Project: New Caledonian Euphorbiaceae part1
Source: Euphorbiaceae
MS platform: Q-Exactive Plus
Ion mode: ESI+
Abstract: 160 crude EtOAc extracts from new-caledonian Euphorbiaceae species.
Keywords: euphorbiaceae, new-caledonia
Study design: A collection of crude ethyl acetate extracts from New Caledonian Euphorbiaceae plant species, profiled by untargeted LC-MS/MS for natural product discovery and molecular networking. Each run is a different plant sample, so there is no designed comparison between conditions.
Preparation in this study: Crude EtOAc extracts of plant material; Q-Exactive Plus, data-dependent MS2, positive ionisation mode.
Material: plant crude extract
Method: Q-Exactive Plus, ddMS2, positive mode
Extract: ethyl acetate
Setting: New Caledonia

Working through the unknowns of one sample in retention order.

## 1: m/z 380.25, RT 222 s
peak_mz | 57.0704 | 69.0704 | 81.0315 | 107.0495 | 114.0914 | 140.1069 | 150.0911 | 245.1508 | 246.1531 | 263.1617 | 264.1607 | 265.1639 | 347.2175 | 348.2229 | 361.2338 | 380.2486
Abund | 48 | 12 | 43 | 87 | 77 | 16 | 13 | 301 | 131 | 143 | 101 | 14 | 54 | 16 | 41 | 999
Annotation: Ion formula probably C20H36NaO5+. The selected precursor is its M+1 isotope peak.

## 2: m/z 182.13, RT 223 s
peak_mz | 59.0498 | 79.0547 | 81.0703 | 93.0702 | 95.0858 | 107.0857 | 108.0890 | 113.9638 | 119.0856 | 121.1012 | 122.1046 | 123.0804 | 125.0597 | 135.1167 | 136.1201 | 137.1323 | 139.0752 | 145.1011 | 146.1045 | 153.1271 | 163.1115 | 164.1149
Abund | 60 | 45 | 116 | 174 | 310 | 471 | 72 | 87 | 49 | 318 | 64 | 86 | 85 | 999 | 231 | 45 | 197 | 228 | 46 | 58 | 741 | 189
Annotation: Fragments with one fitting formula: 153.1271 C10H17O+, 125.0597 C7H9O2+, 123.0804 C8H11O+, 107.0857 C8H11+, 95.0858 C7H11+, 93.0702 C7H9+, 81.0703 C6H9+, 59.0498 C3H7O+. No formula scored well. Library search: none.

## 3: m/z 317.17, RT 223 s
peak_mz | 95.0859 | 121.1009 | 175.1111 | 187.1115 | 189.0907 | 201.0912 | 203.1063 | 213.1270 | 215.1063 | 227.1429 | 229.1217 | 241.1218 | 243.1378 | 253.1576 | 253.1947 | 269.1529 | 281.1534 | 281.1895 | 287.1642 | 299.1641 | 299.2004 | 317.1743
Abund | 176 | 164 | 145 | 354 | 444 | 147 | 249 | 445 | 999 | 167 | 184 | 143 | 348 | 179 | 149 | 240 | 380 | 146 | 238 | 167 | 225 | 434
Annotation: Reads as calcium adduct ion (CaC14H31NO2S+).

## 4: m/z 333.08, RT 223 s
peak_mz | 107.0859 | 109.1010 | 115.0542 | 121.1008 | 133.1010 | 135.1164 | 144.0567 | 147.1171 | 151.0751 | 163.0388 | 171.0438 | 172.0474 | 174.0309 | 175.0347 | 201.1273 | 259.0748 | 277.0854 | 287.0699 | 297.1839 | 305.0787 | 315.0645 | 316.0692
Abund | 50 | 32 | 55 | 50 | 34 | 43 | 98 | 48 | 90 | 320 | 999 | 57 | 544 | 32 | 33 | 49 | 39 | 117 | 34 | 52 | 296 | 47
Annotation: Fragments with one fitting formula: 115.0542 C9H7+. No formula scored well. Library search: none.

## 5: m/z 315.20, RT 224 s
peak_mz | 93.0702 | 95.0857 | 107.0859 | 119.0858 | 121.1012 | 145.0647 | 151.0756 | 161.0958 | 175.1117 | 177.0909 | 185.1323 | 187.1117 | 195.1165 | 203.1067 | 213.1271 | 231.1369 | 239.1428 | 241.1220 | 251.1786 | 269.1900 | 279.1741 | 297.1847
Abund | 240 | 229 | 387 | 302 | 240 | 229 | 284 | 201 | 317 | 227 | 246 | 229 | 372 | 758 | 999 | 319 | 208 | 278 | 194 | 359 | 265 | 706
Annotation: Reads as calcium adduct ion (CaC16H34NCl+).

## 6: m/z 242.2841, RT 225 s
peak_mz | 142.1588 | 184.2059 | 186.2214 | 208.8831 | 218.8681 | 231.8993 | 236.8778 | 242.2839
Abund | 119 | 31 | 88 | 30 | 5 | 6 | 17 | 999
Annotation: Fragments with one fitting formula: 142.1588 C9H20N+. No formula scored well. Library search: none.

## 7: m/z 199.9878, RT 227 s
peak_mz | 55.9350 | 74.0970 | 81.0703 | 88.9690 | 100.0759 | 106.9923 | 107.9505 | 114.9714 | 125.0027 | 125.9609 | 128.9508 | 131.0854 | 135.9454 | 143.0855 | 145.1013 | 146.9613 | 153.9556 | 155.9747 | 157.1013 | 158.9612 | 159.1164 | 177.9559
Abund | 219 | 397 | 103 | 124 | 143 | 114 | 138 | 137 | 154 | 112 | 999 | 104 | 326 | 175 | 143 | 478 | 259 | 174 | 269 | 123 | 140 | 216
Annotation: Reads as iron adduct ion (FeC5H8N2O3+).

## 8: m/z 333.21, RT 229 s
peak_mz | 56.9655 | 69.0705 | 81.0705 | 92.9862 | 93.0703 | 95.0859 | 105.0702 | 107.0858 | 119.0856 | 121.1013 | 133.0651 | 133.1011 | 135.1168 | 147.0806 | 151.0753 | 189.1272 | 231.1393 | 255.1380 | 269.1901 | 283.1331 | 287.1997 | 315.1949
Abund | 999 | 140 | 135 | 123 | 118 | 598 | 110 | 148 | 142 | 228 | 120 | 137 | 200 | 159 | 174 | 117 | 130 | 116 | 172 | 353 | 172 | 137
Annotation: Fragments with one fitting formula: 119.0856 C9H11+, 107.0858 C8H11+, 105.0702 C8H9+, 95.0859 C7H11+, 93.0703 C7H9+, 81.0705 C6H9+, 69.0705 C5H9+. No formula scored well. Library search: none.

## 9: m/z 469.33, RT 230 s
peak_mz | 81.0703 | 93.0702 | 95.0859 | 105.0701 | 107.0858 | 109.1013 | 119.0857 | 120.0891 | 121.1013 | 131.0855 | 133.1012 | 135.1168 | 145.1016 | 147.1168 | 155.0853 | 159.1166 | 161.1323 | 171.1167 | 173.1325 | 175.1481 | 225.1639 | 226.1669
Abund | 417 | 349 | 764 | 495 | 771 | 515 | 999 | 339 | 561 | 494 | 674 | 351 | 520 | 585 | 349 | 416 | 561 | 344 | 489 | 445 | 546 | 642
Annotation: Fragments with one fitting formula: 173.1325 C13H17+, 171.1167 C13H15+, 161.1323 C12H17+, 155.0853 C12H11+, 131.0855 C10H11+, 119.0857 C9H11+, 109.1013 C8H13+, 107.0858 C8H11+, 105.0701 C8H9+, 95.0859 C7H11+, 93.0702 C7H9+, 81.0703 C6H9+. No formula scored well. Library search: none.

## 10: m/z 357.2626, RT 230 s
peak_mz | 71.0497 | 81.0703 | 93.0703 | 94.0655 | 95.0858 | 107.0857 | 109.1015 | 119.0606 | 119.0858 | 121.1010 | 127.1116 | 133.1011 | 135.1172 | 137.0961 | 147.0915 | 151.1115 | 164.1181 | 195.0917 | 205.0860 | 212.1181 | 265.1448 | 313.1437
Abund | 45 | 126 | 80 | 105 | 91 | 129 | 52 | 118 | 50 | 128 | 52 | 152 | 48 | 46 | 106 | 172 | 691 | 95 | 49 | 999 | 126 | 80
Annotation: Fragments with one fitting formula: 164.1181 C9H14N3+, 151.1115 C10H15O+, 147.0915 C9H11N2+, 127.1116 C8H15O+, 119.0606 C7H7N2+, 109.1015 C8H13+, 107.0857 C8H11+, 95.0858 C7H11+, 94.0655 C6H8N+, 93.0703 C7H9+, 81.0703 C6H9+. No formula scored well. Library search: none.

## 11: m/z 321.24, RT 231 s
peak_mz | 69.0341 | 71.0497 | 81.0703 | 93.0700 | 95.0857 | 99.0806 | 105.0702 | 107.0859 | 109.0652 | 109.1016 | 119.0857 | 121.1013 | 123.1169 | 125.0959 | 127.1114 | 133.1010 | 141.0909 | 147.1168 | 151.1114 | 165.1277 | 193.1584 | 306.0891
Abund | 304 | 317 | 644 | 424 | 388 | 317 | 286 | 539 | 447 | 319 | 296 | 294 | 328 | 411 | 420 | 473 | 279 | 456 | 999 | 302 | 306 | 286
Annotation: Fragments with one fitting formula: 141.0909 C8H13O2+, 127.1114 C8H15O+, 125.0959 C8H13O+, 119.0857 C9H11+, 109.1016 C8H13+, 109.0652 C7H9O+, 107.0859 C8H11+, 105.0702 C8H9+, 99.0806 C6H11O+, 95.0857 C7H11+, 93.0700 C7H9+, 81.0703 C6H9+, 71.0497 C4H7O+, 69.0341 C4H5O+. No formula scored well. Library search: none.

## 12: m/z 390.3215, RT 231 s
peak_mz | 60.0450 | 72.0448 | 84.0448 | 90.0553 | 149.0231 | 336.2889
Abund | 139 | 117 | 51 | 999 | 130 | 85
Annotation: Fragments with one fitting formula: 90.0553 C3H8NO2+, 84.0448 C4H6NO+, 72.0448 C3H6NO+, 60.0450 C2H6NO+. No formula scored well. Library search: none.

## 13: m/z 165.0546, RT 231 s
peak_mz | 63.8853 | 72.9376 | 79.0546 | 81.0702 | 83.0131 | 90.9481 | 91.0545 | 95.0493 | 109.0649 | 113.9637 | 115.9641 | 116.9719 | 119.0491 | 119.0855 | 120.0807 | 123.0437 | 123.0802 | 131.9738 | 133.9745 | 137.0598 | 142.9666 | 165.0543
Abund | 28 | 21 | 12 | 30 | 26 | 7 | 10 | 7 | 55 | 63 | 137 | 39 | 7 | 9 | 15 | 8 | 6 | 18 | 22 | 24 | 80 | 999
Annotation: Fragments with one fitting formula: 123.0437 C7H7O2+, 109.0649 C7H9O+, 95.0493 C6H7O+, 91.0545 C7H7+, 83.0131 C4H3O2+, 79.0546 C6H7+. No formula scored well. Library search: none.

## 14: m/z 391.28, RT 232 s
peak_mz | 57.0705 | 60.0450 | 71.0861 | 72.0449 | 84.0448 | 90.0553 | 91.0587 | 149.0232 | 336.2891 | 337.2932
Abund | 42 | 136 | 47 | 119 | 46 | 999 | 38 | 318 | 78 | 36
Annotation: Fragments with one fitting formula: 90.0553 C3H8NO2+, 72.0449 C3H6NO+, 60.0450 C2H6NO+. No formula scored well. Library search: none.

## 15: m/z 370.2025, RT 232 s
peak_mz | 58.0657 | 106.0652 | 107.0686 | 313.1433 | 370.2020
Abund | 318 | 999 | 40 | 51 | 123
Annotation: Fragments with one fitting formula: 106.0652 C7H8N+, 58.0657 C3H8N+. No formula scored well. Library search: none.

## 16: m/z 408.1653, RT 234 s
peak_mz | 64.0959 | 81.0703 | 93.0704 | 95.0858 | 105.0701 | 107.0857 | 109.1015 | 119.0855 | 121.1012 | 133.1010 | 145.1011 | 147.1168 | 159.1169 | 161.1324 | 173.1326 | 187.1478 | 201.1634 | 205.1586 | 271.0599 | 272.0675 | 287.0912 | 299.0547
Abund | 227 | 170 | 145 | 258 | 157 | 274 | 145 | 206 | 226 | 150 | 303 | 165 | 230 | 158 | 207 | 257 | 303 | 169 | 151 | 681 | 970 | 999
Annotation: Fragments with one fitting formula: 173.1326 C13H17+, 161.1324 C12H17+, 119.0855 C9H11+, 109.1015 C8H13+, 107.0857 C8H11+, 105.0701 C8H9+, 95.0858 C7H11+, 93.0704 C7H9+, 81.0703 C6H9+. No formula scored well. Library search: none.

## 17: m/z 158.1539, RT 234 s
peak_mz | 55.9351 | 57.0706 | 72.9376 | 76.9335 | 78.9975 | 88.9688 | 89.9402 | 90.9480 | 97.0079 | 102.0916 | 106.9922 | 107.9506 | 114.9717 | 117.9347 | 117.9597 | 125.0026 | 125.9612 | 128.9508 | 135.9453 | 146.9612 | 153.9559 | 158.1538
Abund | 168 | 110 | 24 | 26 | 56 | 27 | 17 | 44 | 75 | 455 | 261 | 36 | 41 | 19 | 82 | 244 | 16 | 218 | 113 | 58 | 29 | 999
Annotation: Fragments with one fitting formula: 102.0916 C5H12NO+. No formula scored well. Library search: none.

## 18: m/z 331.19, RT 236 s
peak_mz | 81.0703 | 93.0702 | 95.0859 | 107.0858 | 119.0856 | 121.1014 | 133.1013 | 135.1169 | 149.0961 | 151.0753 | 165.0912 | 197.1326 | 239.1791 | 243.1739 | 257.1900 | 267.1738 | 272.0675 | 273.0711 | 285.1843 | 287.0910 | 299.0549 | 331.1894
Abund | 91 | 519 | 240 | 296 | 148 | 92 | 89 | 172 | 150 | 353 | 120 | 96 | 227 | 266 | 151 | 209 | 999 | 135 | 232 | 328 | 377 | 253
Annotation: Fragments with one fitting formula: 149.0961 C10H13O+, 119.0856 C9H11+, 107.0858 C8H11+, 95.0859 C7H11+, 93.0702 C7H9+, 81.0703 C6H9+. No formula scored well. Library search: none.

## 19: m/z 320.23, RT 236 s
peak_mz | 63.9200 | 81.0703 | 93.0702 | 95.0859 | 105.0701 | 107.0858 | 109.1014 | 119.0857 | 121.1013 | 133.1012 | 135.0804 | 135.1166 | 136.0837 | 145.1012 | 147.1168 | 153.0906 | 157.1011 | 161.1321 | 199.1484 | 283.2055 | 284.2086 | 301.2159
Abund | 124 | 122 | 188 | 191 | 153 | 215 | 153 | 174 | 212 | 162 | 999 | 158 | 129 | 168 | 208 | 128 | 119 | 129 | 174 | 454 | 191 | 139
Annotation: The ion is C20H31O3+. The selected precursor is its M+1 isotope peak.

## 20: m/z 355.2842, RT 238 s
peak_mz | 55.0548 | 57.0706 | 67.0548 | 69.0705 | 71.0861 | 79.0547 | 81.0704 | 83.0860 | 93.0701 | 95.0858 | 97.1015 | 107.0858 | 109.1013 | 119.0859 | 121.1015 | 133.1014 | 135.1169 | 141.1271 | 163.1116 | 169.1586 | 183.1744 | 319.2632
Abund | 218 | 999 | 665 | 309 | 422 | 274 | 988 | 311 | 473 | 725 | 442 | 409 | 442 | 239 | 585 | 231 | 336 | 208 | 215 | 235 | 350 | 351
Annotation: Fragments with one fitting formula: 169.1586 C11H21O+, 141.1271 C9H17O+, 119.0859 C9H11+, 109.1013 C8H13+, 107.0858 C8H11+, 97.1015 C7H13+, 95.0858 C7H11+, 93.0701 C7H9+, 83.0860 C6H11+, 81.0704 C6H9+, 79.0547 C6H7+, 71.0861 C5H11+, 69.0705 C5H9+, 67.0548 C5H7+, 55.0548 C4H7+. No formula scored well. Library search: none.

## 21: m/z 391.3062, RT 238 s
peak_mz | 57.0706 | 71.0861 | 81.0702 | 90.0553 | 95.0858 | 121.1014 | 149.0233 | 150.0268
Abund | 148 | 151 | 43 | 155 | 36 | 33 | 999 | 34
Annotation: Fragments with one fitting formula: 90.0553 C3H8NO2+, 71.0861 C5H11+. No formula scored well. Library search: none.

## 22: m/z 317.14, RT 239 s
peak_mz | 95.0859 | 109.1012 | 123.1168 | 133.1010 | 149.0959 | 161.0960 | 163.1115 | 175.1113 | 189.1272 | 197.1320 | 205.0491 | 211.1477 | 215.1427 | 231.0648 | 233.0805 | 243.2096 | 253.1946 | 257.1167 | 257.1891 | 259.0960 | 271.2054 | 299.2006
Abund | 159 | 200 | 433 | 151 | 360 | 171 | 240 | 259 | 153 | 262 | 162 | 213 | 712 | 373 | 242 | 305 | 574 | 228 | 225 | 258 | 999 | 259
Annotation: Fragments with one fitting formula: 163.1115 C11H15O+, 149.0959 C10H13O+, 109.1012 C8H13+, 95.0859 C7H11+. No formula scored well. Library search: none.
